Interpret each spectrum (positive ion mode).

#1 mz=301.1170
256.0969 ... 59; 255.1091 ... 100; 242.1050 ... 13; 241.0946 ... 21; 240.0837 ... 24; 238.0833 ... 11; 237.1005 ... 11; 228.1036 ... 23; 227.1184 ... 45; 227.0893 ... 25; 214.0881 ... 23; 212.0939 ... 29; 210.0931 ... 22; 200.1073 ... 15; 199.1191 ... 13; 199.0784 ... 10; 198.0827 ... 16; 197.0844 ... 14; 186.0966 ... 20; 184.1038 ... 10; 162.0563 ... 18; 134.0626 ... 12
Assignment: C16H17N2O4+; most likely C16H16N2O4 as [M+H]+. No structure assigned. Elutes at 208 s.

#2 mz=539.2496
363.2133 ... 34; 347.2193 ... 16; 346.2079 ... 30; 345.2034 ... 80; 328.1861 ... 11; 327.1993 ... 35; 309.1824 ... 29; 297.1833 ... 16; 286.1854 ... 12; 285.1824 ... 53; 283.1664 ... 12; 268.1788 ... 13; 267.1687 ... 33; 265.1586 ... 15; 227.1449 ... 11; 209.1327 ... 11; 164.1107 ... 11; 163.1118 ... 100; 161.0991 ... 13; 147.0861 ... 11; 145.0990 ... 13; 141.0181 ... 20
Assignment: Ion formula probably C27H39O11+. Confidence 0.52. Elutes at 216 s.
Assigned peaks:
m/z 141.0181 C6H5O4+
m/z 163.1118 C11H15O+
m/z 209.1327 C16H17+
m/z 227.1449 C16H19O+
m/z 265.1586 C19H21O+
m/z 283.1664 C19H23O2+
m/z 285.1824 C19H25O2+
m/z 297.1833 C20H25O2+
m/z 309.1824 C21H25O2+
m/z 327.1993 C14H31O8+
m/z 345.2034 C21H29O4+
m/z 347.2193 C21H31O4+
m/z 363.2133 C21H31O5+
Structure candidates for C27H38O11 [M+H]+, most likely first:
cortisol 21-glucuronide, CC12CCC(=O)C=C1CCC1C2C(O)CC2(C)C1CCC2(O)C(=O)COC1OC(C(=O)O)C(O)C(O)C1O 20%
other 80%

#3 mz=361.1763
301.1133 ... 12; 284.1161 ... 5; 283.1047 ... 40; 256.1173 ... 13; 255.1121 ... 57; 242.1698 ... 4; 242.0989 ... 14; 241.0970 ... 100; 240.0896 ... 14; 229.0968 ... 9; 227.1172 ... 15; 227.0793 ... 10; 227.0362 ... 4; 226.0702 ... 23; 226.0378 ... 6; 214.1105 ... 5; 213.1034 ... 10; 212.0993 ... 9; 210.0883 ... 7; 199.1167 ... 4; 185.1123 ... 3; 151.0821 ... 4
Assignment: C19H25N2O5+; most likely C19H24N2O5 as [M+H]+. No structure assigned. Confidence 0.90. Elutes at 252 s.
Assigned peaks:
m/z 213.1034 C13H13N2O+
m/z 226.0702 C10H12NO5+
m/z 227.0793 C13H11N2O2+
m/z 227.1172 C14H15N2O+
m/z 229.0968 C13H13N2O2+
m/z 241.0970 C14H13N2O2+
m/z 255.1121 C15H15N2O2+
m/z 283.1047 C16H15N2O3+

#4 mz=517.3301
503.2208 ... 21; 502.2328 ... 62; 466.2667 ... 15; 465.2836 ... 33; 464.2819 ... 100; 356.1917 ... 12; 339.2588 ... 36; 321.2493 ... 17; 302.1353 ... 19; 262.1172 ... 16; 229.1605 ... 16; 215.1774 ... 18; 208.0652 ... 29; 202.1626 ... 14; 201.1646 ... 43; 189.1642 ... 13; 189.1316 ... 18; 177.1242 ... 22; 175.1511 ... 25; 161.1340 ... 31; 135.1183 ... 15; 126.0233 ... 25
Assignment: Tentatively Taurochenodeoxycholic acid, CC(CCC(=O)NCCS(=O)(=O)O)C1CCC2C3C(O)CC4CC(O)CCC4(C)C3CCC12C or a related isomer (C26H45NO6S, [M+NH4]+). Likely class: Steroids and steroid derivatives. Confidence 0.59. Elutes at 286 s.
Assigned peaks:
m/z 126.0233 C2H8NO3S+
m/z 161.1340 C9H21S+
m/z 175.1511 C10H23S+
m/z 177.1242 C7H17N2O3+
m/z 189.1316 C10H21OS+
m/z 189.1642 C14H21+
m/z 201.1646 C15H21+
m/z 202.1626 C11H24NS+
m/z 208.0652 C7H14NO4S+
m/z 215.1774 C16H23+
m/z 356.1917 C18H30NO4S+
m/z 464.2819 C26H42NO4S+

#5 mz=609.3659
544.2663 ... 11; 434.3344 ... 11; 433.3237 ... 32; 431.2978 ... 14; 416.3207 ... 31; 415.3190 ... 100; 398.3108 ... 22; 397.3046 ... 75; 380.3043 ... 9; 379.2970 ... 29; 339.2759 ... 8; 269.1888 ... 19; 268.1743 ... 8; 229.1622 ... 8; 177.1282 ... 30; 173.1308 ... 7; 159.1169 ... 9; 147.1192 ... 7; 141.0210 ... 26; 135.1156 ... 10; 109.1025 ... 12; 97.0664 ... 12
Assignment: Ion formula probably C33H53O10+. This scan alone may not settle the call. Confidence 0.78. Elutes at 288 s.
Assigned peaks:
m/z 109.1025 C8H13+
m/z 135.1156 C10H15+
m/z 159.1169 C12H15+
m/z 173.1308 C13H17+
m/z 177.1282 C12H17O+
m/z 269.1888 C19H25O+
m/z 379.2970 C27H39O+
m/z 415.3190 C27H43O3+

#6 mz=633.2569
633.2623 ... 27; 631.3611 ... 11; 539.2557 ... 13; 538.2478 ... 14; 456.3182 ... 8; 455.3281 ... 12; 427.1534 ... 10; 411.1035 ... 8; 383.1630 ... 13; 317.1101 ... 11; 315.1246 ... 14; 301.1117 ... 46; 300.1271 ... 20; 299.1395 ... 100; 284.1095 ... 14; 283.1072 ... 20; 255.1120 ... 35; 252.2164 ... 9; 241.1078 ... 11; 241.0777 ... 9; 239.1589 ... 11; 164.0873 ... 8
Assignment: Ion formula probably C33H37N4O9+. This spectrum alone may not be enough to confirm it. Confidence 0.65. Elutes at 294 s.
Assigned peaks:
m/z 239.1589 C9H23N2O5+
m/z 255.1120 C15H15N2O2+
m/z 283.1072 C16H15N2O3+
m/z 284.1095 C8H18N3O8+
m/z 299.1395 C17H19N2O3+
m/z 300.1271 C10H22NO9+
m/z 411.1035 C22H19O8+
m/z 538.2478 C30H36NO8+

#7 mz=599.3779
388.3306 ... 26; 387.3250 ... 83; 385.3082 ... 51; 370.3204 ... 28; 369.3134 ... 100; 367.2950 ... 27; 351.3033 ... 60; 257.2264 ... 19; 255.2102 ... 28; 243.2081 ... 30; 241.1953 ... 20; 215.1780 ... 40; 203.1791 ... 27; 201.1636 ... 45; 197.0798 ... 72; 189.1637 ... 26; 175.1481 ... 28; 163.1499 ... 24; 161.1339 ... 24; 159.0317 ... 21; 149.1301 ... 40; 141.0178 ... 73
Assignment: C32H55O10+; most likely C32H54O10 as [M+H]+. No structure assigned. Likely class: Steroids and steroid derivatives. Confidence 0.77. Elutes at 300 s.
Assigned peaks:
m/z 141.0178 C6H5O4+
m/z 175.1481 C13H19+
m/z 189.1637 C14H21+
m/z 197.0798 C10H13O4+
m/z 201.1636 C15H21+
m/z 203.1791 C15H23+
m/z 215.1780 C16H23+
m/z 241.1953 C18H25+
m/z 243.2081 C18H27+
m/z 255.2102 C19H27+
m/z 257.2264 C19H29+
m/z 369.3134 C26H41O+
m/z 385.3082 C26H41O2+
m/z 387.3250 C26H43O2+

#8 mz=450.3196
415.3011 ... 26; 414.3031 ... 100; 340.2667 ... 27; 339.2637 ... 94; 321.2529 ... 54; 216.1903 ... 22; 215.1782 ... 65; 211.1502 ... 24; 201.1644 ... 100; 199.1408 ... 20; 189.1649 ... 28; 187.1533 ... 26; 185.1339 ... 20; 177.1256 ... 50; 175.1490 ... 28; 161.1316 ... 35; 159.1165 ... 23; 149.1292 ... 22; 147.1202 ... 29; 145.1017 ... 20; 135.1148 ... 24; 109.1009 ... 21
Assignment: [M+H]+ of C26H43NO5, probably Glycoursodeoxycholic acid, CC(CCC(=O)NCC(=O)O)C1CCC2C3C(O)CC4CC(O)CCC4(C)C3CCC12C. Likely class: Steroids and steroid derivatives. Confidence 0.81. Elutes at 301 s.
Assigned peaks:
m/z 109.1009 C8H13+
m/z 145.1017 C11H13+
m/z 159.1165 C12H15+
m/z 161.1316 C12H17+
m/z 175.1490 C13H19+
m/z 177.1256 C12H17O+
m/z 185.1339 C14H17+
m/z 189.1649 C14H21+
m/z 201.1644 C15H21+
m/z 215.1782 C16H23+
m/z 414.3031 C26H40NO3+
Structure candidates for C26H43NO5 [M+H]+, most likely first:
Glycoursodeoxycholic acid, CC(CCC(=O)NCC(=O)O)C1CCC2C3C(O)CC4CC(O)CCC4(C)C3CCC12C 81%
glycodeoxycholic acid, CC(CCC(=O)NCC(=O)O)C1CCC2C3CCC4CC(O)CCC4(C)C3CC(O)C12C 3%
other 16%

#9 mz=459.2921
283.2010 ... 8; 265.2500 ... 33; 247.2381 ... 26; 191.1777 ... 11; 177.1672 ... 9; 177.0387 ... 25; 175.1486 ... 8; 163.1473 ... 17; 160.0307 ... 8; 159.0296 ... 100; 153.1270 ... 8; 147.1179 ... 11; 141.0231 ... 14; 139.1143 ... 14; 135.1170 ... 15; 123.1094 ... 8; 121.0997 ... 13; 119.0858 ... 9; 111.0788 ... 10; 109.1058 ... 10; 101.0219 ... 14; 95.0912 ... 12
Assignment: Fragments with one fitting formula: 135.1170 C10H15+, 119.0858 C9H11+. Formula: undetermined. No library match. Elutes at 335 s.

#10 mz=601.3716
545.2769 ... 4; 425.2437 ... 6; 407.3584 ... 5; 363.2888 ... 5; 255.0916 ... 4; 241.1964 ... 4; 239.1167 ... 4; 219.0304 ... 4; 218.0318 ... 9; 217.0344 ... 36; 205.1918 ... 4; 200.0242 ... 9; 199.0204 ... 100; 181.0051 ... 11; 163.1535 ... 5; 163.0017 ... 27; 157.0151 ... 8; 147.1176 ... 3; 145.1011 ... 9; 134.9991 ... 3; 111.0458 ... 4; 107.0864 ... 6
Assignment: C33H54NaO8+; most likely C33H54O8 as [M+Na]+. No structure assigned. Likely class: Steroids and steroid derivatives. This scan alone may not settle the call. Confidence 0.83. Elutes at 353 s.
Assigned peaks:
m/z 107.0864 C8H11+
m/z 145.1011 C11H13+
m/z 199.0204 C6H8NaO6+
m/z 217.0344 C8H9O7+

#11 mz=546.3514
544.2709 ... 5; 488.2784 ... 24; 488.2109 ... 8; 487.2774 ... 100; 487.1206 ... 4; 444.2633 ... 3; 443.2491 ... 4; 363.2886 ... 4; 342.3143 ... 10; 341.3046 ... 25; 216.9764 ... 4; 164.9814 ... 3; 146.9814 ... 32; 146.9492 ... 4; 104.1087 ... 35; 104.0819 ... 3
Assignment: A weak lead: LPC 18:0, C26H54NO7P, [M+Na]+. Confidence 0.53. Elutes at 386 s.
Assigned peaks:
m/z 146.9814 C2H5NaO4P+
m/z 341.3046 C21H41O3+
m/z 487.2774 C23H45NaO7P+

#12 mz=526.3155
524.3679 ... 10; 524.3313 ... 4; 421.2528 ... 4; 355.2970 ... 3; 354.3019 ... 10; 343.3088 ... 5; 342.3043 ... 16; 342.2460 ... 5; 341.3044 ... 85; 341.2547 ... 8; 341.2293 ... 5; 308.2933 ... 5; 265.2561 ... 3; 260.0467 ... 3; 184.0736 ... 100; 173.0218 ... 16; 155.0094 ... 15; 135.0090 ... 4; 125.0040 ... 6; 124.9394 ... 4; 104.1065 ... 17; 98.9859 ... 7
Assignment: A weak lead: LPS 18:0, C24H48NO9P, [M+H]+. Confidence 0.56. Elutes at 394 s.
Assigned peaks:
m/z 104.1065 C5H14NO+
m/z 155.0094 C3H8O5P+
m/z 308.2933 C20H38NO+
m/z 341.2293 C19H33O5+
m/z 341.3044 C21H41O3+
m/z 354.3019 C21H40NO3+

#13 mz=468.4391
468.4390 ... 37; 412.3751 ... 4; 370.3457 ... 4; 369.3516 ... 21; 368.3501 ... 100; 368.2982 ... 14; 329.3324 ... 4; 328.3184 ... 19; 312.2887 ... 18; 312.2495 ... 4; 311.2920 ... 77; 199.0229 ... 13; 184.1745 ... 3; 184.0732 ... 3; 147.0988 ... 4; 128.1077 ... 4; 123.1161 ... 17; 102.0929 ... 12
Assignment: Tentatively CCCCCCCCCCCCCCCCCC(=O)OCCN1C(C)(C)CC(O)CC1(C)C or a related isomer (C29H57NO3, [M+H]+). Likely class: Fatty Acyls. Confidence 0.61. Elutes at 400 s.
Assigned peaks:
m/z 123.1161 C9H15+
m/z 311.2920 C20H39O2+
m/z 312.2887 C19H38NO2+
m/z 328.3184 C20H42NO2+
m/z 368.3501 C23H46NO2+
m/z 412.3751 C25H50NO3+
m/z 468.4390 C29H58NO3+ (precursor)
Structure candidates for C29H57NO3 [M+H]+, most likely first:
CCCCCCCCCCCCCCCCCC(=O)OCCN1C(C)(C)CC(O)CC1(C)C 61%
other 39%

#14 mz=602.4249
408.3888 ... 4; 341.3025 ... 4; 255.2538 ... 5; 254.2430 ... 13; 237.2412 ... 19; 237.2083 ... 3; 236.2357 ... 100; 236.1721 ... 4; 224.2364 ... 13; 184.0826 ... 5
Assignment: Ion formula probably C36H62KNNaO2+. This ion alone may not settle the call. Confidence 0.74. Elutes at 407 s.
Assigned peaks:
m/z 224.2364 C15H30N+

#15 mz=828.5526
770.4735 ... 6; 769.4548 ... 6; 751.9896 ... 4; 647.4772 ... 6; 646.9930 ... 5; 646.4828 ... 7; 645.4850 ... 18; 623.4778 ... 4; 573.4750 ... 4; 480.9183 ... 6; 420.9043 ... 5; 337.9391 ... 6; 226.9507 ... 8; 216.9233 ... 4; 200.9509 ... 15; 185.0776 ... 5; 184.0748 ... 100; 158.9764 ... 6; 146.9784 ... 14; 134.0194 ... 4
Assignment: Ion formula probably C46H80NNaO8P+. Likely class: Glycerophospholipids. Confidence 0.85. Elutes at 475 s.
Assigned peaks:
m/z 770.4735 C42H70NNaO8P+

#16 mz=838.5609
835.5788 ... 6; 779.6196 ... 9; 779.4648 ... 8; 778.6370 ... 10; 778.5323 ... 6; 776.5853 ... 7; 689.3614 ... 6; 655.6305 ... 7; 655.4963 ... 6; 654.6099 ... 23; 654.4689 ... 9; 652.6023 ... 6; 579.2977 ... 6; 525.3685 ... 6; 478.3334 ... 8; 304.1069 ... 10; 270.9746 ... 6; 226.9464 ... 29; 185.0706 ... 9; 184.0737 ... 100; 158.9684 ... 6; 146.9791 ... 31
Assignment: Ion formula probably C46H81NO10P+. Confidence 0.56. Elutes at 485 s.
Assigned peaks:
m/z 158.9684 CH4O7P+
m/z 525.3685 C30H54O5P+
m/z 652.6023 C44H78NO2+
m/z 778.5323 C44H77NO8P+

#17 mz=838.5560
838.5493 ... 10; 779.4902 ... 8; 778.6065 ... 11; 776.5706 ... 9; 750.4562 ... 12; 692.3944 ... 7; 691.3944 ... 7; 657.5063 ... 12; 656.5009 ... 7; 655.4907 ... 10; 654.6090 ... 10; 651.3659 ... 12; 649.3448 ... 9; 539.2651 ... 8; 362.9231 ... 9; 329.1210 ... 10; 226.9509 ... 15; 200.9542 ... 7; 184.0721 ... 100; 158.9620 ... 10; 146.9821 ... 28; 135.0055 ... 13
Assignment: Probably PC 38:6;O2, C46H80NO10P, as [M+H]+. Confidence 0.76. Elutes at 490 s.
Assigned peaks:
m/z 184.0721 C5H15NO4P+
m/z 651.3659 C35H56O9P+
m/z 779.4902 C43H72O10P+
m/z 838.5493 C46H81NO10P+ (precursor)

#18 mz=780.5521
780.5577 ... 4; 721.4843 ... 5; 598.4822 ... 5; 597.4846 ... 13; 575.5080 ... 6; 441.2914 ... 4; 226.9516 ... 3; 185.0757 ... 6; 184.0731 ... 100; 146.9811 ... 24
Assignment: Ion formula probably C42H80NNaO8P+. Likely class: Glycerophospholipids. Confidence 0.62. Elutes at 509 s.
Assigned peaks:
m/z 146.9811 C2H5NaO4P+
m/z 575.5080 C37H67O4+
m/z 780.5577 C42H80NNaO8P+ (precursor)

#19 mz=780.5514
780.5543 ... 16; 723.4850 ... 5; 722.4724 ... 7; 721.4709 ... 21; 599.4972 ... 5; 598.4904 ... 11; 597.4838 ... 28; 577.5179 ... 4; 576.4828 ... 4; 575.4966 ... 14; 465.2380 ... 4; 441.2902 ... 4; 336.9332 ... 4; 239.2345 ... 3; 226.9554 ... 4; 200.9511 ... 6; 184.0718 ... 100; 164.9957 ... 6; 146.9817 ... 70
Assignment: Ion formula probably C42H80NNaO8P+. Likely class: Glycerophospholipids. Confidence 0.62. Elutes at 516 s.
Assigned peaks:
m/z 146.9817 C2H5NaO4P+
m/z 465.2380 C23H39NaO6P+
m/z 721.4709 C39H71NaO8P+
m/z 780.5543 C42H80NNaO8P+ (precursor)

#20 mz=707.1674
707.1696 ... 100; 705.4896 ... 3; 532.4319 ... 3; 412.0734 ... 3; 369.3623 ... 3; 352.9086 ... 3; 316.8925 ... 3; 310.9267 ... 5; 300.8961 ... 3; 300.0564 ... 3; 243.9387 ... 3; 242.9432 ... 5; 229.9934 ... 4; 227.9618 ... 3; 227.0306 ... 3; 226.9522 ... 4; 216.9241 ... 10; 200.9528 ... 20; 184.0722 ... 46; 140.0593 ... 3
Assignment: Reads as siloxane background ion. This scan alone may not settle the call. Confidence 0.93. Elutes at 517 s.

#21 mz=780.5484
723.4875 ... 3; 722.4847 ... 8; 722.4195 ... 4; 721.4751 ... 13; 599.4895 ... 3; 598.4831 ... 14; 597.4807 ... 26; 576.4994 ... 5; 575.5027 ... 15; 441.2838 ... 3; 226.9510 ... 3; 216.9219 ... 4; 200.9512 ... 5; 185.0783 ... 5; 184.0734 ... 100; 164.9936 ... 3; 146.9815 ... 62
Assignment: Ion formula probably C42H80NNaO8P+. Likely class: Glycerophospholipids. Confidence 0.62. Elutes at 518 s.
Assigned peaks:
m/z 146.9815 C2H5NaO4P+
m/z 721.4751 C39H71NaO8P+

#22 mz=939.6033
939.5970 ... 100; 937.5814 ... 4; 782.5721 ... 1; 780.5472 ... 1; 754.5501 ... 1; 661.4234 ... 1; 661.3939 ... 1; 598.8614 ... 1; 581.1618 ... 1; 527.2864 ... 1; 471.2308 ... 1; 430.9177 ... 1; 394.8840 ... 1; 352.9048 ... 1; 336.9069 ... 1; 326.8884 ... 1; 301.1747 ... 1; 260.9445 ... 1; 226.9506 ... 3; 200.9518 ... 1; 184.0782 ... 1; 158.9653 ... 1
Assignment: Ion formula probably C51H88O13P+. This scan alone may not settle the call. Elutes at 518 s.

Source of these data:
Source given for the study: animalia
Instrument: maXis
Preparation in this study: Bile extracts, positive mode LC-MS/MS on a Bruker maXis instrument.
Material: bile
Method: positive mode LC-MS/MS, maXis
Project: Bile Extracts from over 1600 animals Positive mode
